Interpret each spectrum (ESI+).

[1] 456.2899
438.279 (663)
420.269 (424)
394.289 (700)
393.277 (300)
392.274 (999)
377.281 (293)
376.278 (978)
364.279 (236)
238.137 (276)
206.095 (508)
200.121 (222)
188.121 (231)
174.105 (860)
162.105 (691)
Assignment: Candidate ion formulas, none certain: C23H42N3O4S+, score 0.13. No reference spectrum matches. Observed at 317 s.

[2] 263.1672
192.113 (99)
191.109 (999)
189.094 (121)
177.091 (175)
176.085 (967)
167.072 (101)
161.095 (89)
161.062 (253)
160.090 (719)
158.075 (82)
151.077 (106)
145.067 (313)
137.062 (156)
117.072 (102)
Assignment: Fragments with one fitting formula: 167.072 C9H11O3+, 151.077 C9H11O2+. No formula scored well. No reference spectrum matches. Observed at 319 s.

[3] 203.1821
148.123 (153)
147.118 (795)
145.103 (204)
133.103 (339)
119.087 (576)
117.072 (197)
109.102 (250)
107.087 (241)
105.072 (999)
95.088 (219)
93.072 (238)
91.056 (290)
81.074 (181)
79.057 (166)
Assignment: Fragments with one fitting formula: 147.118 C11H15+, 145.103 C11H13+, 133.103 C10H13+, 109.102 C8H13+, 107.087 C8H11+. No formula scored well. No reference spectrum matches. Observed at 320 s.

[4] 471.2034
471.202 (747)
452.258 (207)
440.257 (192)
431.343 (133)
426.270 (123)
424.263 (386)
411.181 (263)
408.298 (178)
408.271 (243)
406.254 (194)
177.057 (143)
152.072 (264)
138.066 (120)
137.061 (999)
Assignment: Fragments with one fitting formula: 152.072 C8H10NO2+. No formula scored well. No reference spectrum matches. Observed at 321 s.

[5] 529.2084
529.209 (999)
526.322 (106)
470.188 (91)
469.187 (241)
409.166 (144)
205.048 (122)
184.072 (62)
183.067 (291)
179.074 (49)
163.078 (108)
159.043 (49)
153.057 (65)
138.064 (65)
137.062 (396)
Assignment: The ion is C26H34NaO10+. This scan alone may not settle the call. Observed at 321 s.

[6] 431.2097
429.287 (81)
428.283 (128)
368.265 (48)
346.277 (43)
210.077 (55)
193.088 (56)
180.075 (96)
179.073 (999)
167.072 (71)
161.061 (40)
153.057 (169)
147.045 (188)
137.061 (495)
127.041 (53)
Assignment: Tentative composition C22H31N4O3S+. This scan alone may not settle the call. Estimated probability 0.52. Observed at 321 s.
Fragment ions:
  193.088: C11H13O3+
  179.073: C10H11O3+
  167.072: C9H11O3+
  161.061: C10H9O2+
  147.045: C9H7O2+
  127.041: C6H7O3+

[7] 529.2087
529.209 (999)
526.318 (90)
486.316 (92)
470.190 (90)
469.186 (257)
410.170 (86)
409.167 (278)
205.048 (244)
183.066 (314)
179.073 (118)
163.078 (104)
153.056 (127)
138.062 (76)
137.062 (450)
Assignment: Fragments with one fitting formula: 153.056 C8H9O3+. No formula scored well. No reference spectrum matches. Observed at 323 s.

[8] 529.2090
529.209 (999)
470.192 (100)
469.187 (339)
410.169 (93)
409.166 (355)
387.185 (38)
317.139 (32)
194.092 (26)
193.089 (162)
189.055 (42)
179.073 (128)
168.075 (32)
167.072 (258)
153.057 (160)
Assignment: [M+Na]+ of C26H34O10; a weak lead is COc1cc(CCC(CC(CCc2cc(OC)c(O)c(OC)c2)OC(C)=O)OC(C)=O)cc(O)c1O or something close to it. Estimated probability 0.51. Observed at 327 s.
Fragment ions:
  529.209: precursor
  469.187: C24H30NaO8+ (C2H4O2 lost)
  387.185: C22H27O6+ (C4H7NaO4 lost)
  317.139: C16H22NaO5+
  193.089: C11H13O3+
  189.055: C9H10NaO3+
  179.073: C10H11O3+
  167.072: C9H11O3+
  153.057: C8H9O3+
Ranked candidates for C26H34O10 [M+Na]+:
  COc1cc(CCC(CC(CCc2cc(OC)c(O)c(OC)c2)OC(C)=O)OC(C)=O)cc(O)c1O 0.40
  something else 0.60

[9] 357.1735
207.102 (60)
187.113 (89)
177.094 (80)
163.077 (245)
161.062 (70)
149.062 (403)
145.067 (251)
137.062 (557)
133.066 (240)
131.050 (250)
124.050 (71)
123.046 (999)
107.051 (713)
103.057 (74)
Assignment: Fragments with one fitting formula: 123.046 C7H7O2+. No formula scored well. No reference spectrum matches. Observed at 329 s.

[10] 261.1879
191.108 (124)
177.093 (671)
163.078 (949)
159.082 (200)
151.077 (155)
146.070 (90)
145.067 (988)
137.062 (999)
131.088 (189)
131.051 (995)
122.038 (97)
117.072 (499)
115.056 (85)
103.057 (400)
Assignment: Fragments with one fitting formula: 151.077 C9H11O2+. No formula scored well. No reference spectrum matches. Observed at 330 s.

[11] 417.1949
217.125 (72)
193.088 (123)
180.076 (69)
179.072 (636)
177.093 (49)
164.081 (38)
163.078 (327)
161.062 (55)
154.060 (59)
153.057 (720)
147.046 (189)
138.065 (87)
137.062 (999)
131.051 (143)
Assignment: Fragments with one fitting formula: 153.057 C8H9O3+. No formula scored well. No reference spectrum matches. Observed at 333 s.

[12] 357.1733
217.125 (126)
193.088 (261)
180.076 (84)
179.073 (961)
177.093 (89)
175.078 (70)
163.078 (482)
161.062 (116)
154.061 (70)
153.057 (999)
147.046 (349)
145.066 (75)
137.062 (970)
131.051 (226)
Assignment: Fragments with one fitting formula: 153.057 C8H9O3+. No formula scored well. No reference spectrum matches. Observed at 333 s.

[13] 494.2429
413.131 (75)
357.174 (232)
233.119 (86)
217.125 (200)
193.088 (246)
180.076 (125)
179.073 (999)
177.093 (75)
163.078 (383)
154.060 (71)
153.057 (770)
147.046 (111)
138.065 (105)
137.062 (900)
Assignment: [M+NH4]+ of C25H32O9; a weak lead is COc1cc(CCC(CC(CCc2cc(O)c(O)c(OC)c2)OC(C)=O)OC(C)=O)ccc1O or something close to it. Likely class: Diarylheptanoids. Estimated probability 0.52. Observed at 334 s.
Fragment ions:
  357.174: C21H25O5+ (C4H11NO4 lost)
  233.119: C14H17O3+
  217.125: C14H17O2+
  193.088: C11H13O3+
  179.073: C10H11O3+
  177.093: C11H13O2+
  163.078: C10H11O2+
  153.057: C8H9O3+
  147.046: C9H7O2+
Ranked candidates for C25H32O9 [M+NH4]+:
  COc1cc(CCC(CC(CCc2cc(O)c(O)c(OC)c2)OC(C)=O)OC(C)=O)ccc1O 0.39
  something else 0.61

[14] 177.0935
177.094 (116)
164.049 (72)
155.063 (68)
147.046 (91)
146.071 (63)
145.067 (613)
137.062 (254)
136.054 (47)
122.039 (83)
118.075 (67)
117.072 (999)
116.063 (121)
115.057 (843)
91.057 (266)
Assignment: The ion is C11H13O2+. Much of the strong signal is not assigned to this ion. Observed at 343 s.

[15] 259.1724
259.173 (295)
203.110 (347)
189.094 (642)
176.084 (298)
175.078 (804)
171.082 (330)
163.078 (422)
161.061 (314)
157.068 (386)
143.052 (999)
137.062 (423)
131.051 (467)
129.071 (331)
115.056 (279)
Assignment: Fragments with one fitting formula: 115.056 C9H7+. No formula scored well. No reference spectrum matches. Observed at 348 s.

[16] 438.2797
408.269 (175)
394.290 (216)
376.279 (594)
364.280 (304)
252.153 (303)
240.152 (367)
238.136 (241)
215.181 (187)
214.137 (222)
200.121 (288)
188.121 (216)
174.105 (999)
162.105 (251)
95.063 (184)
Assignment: Candidate ion formulas, none certain: C24H41NO4P+, score 0.42. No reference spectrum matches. Observed at 350 s.

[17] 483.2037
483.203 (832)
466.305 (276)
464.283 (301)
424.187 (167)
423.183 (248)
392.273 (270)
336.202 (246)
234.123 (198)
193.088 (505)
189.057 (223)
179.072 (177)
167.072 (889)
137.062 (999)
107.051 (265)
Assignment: No formula scored well. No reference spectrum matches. Observed at 352 s.

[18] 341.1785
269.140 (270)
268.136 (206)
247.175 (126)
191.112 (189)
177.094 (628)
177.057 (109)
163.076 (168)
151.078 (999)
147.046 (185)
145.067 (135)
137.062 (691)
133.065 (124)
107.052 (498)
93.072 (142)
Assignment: No formula scored well. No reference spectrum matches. Observed at 353 s.

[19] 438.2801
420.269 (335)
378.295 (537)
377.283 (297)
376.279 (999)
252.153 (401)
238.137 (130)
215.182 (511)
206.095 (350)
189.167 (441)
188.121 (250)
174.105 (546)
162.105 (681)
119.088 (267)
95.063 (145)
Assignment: No formula scored well. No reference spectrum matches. Observed at 360 s.

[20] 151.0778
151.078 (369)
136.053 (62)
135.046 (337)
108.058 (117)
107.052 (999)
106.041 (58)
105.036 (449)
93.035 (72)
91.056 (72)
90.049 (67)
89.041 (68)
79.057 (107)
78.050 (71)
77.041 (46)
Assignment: Precursor loses C2H6O to 105.036. Fragments with one fitting formula: 93.035 C6H5O+, 91.056 C7H7+. No formula scored well. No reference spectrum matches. Observed at 365 s.

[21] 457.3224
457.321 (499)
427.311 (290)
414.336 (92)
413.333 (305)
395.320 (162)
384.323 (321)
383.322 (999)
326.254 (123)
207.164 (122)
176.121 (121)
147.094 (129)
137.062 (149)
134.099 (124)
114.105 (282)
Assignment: No formula scored well. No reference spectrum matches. Observed at 366 s.

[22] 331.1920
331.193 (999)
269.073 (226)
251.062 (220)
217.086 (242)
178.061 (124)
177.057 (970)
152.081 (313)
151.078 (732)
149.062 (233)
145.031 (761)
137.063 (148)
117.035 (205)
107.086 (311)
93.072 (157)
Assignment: Tentative composition C20H27O4+. This scan alone may not settle the call. Much of the strong signal is not assigned to this ion. Observed at 368 s.

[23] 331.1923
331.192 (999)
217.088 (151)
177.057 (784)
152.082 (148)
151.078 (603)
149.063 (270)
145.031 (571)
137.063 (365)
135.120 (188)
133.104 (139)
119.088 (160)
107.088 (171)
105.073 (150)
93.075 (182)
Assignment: Tentative composition C20H27O4+. This scan alone may not settle the call. Much of the strong signal is not assigned to this ion. Observed at 369 s.

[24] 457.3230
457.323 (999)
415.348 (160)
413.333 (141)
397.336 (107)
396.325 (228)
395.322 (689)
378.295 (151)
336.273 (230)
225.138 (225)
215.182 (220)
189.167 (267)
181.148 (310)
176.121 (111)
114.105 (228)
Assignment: No formula scored well. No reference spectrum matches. Observed at 374 s.

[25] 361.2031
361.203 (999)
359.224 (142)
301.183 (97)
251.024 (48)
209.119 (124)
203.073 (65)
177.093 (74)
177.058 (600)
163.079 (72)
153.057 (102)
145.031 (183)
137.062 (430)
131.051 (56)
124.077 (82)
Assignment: Precursor loses C2H4O2 to 301.183. No formula scored well. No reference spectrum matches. Observed at 376 s.

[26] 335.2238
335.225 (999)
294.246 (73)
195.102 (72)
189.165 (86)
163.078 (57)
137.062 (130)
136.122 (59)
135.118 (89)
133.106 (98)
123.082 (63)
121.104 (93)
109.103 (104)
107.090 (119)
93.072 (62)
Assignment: Tentative composition C20H31O4+. This ion alone may not settle the call. Observed at 382 s.

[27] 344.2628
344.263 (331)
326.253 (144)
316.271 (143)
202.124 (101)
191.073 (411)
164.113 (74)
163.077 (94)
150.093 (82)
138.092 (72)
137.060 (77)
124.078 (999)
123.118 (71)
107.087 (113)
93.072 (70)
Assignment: Precursor loses CO to 316.271. Fragments with one fitting formula: 123.118 C9H15+, 107.087 C8H11+. No formula scored well. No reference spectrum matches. Observed at 389 s.

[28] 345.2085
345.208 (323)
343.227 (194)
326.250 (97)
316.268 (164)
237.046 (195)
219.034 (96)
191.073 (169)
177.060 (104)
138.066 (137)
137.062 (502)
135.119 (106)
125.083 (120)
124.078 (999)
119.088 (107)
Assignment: Fragments with one fitting formula: 135.119 C10H15+. No formula scored well. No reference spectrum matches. Observed at 392 s.

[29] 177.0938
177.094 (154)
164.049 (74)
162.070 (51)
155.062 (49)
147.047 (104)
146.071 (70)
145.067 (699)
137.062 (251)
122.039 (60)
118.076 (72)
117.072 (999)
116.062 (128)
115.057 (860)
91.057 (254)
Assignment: The ion is C11H13O2+. Much of the strong signal is not assigned to this ion. Observed at 394 s.

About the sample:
Source given for the study: food metagenome
Instrument: maXis
Preparation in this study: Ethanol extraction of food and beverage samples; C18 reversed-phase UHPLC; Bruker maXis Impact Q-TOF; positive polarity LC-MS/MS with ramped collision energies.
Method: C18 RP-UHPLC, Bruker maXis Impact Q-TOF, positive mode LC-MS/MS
Extract: ethanol
Material: food and beverage
Dataset: Global Foodomics dataset 3500
